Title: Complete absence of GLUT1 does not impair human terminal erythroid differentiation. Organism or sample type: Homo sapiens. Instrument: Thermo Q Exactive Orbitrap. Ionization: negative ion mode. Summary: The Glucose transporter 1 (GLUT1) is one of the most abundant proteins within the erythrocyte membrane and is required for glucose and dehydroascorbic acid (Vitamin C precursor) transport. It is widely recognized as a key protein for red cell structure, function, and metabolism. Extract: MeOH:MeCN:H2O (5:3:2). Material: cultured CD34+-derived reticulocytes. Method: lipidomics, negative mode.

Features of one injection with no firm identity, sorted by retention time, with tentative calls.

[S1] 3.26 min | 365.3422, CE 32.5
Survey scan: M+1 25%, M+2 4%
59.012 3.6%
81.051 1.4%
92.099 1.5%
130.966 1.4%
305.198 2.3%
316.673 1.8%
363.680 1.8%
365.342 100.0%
Tentative composition C24H45O2-. This scan alone may not settle the call.

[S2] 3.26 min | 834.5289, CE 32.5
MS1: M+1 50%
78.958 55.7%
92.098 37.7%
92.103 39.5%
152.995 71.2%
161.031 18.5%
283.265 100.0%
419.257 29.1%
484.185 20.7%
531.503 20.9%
The ion is C46H77NO10P-. This scan alone may not settle the call.

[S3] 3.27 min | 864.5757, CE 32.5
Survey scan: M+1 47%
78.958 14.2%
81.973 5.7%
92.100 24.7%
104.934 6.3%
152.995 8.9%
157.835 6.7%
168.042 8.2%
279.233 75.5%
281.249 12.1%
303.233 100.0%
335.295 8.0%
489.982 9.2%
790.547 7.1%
The ion is C48H83NO10P-.

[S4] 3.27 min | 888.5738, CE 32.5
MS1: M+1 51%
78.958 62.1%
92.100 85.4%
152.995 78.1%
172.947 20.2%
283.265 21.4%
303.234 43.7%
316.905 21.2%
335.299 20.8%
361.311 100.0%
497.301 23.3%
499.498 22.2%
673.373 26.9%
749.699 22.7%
Tentative composition C50H83NO10P-. This scan alone may not settle the call.

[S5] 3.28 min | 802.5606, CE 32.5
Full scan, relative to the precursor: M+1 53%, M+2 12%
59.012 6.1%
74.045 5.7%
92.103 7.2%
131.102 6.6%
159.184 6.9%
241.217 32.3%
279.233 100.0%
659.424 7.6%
The ion is C43H81NO10P-.

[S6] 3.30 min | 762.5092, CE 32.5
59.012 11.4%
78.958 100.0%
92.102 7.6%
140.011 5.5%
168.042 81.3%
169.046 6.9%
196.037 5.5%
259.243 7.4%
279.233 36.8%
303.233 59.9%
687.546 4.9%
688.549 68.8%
Tentative composition C43H73NO8P-. This scan alone may not settle the call. Much of the strong signal is not assigned to this ion. The spectrum may be mixed.

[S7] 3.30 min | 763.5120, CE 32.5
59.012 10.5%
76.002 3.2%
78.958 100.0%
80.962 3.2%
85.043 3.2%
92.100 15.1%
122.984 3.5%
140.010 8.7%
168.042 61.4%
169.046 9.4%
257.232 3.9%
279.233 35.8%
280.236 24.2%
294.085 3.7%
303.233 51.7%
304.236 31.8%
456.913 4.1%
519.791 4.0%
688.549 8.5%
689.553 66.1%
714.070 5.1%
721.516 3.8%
Tentative composition C43H73NO8P-. What was isolated is the M+1 isotope of that ion. The spectrum may be mixed.

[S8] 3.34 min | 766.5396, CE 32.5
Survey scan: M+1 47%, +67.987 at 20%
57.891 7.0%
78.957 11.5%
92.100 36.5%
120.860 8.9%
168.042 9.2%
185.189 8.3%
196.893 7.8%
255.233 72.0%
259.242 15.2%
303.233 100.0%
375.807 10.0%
The ion is C43H77NO8P-.

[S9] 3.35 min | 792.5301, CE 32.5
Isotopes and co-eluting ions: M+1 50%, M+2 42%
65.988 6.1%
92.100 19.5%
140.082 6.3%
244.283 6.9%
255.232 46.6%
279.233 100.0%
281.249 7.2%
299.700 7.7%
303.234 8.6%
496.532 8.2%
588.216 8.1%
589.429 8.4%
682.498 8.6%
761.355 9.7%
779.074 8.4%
Tentative composition C42H80ClNO8P-. This scan alone may not settle the call.

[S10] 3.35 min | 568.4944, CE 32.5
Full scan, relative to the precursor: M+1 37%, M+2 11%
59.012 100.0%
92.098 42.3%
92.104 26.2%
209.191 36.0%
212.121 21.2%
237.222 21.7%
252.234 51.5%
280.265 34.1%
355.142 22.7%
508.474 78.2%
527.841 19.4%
Tentative composition C34H66NO5-. This scan alone may not settle the call.

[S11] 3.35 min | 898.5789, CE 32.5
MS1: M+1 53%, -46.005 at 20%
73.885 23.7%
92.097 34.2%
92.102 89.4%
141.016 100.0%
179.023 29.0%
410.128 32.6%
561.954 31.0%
Tentative composition C48H85NO12P-. Another ion of the same compound would help confirm this. Much of the strong signal is not assigned to this ion.

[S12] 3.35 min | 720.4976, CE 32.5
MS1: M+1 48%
200.972 30.2%
233.998 34.4%
257.226 34.0% <C19H29->
301.217 100.0% <C20H29O2->
303.231 41.3%
453.314 34.9%
Likely formula C41H72NO7P ([M-H]-, ion C41H71NO7P-).

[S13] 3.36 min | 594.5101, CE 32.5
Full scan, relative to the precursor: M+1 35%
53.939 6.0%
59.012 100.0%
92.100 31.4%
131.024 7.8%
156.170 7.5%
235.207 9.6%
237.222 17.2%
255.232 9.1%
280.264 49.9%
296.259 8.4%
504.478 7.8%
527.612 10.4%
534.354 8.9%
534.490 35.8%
Tentative composition C36H68NO5-. This scan alone may not settle the call.

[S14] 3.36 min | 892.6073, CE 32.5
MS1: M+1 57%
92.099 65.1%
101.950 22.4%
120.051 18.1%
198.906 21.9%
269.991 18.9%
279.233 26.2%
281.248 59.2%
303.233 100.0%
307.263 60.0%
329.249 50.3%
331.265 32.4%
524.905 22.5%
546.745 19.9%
Probably PE 44:6, C49H86NO8P, as [M+HCOO]-.

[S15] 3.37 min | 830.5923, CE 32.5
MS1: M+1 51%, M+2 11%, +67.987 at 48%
59.012 11.8%
61.987 9.8%
78.957 5.3%
168.042 7.1% <C4H11NO4P->
230.251 4.9%
267.233 11.4%
269.249 37.8%
279.233 100.0% <C18H31O2->
281.249 16.1%
303.232 5.2% <C20H31O2->
538.604 4.8%
552.859 4.8%
562.440 5.3%
694.104 4.8%
Likely formula C43H82NO8P ([M+CH3COO]-, ion C45H85NO10P-).

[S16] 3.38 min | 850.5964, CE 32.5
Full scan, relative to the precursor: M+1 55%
59.012 17.2%
78.958 10.8%
92.100 23.3%
105.989 3.0%
259.242 5.4% <C19H31->
303.233 100.0%
327.234 6.0%
329.249 13.9%
464.316 4.8% <C30H42NO3->
472.322 4.5%
490.331 11.3%
509.165 3.4%
662.385 3.5%
776.559 5.8%
Tentative composition C48H85NO9P-. Another ion of the same compound would help confirm this.

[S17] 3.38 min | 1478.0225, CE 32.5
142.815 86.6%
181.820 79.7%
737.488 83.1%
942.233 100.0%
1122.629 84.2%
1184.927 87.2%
The ion is C82H147N2O16P2-. Another ion of the same compound would help confirm this. Much of the strong signal is not assigned to this ion.

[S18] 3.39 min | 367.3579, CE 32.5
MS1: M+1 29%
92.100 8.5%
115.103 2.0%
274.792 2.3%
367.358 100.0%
Tentative composition C24H47O2-.

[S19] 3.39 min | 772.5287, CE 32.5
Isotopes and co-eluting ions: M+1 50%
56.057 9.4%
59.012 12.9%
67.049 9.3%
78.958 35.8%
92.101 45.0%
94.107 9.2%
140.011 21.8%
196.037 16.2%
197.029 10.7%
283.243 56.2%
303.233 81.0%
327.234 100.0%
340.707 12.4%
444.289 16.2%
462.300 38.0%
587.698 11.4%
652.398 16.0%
Tentative composition C45H75NO7P-. Another ion of the same compound would help confirm this.

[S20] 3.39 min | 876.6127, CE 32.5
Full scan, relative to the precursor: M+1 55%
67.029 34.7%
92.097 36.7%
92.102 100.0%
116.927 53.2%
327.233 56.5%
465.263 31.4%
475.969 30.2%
Tentative composition C50H87NO9P-. This scan alone may not settle the call. Much of the strong signal is not assigned to this ion.

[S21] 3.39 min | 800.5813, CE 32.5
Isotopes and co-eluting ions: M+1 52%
59.012 10.1%
68.977 10.6%
68.981 10.1%
72.064 11.2%
80.047 10.3%
279.232 100.0% <C18H31O2->
313.099 11.7% <C18H18O3P->
391.330 11.1%
419.774 12.4%
583.063 12.9%
Likely formula C42H80NO7P ([M+CH3COO]-, ion C44H83NO9P-).

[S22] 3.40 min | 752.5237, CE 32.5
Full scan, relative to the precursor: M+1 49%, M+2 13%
52.935 5.9%
57.972 7.5%
75.906 6.9%
92.101 31.9%
262.224 8.9%
269.248 55.3% <C17H33O2->
303.233 100.0% <C20H31O2->
586.687 9.0%
Likely formula C42H76NO8P ([M-H]-, ion C42H75NO8P-). This scan alone may not settle the call.
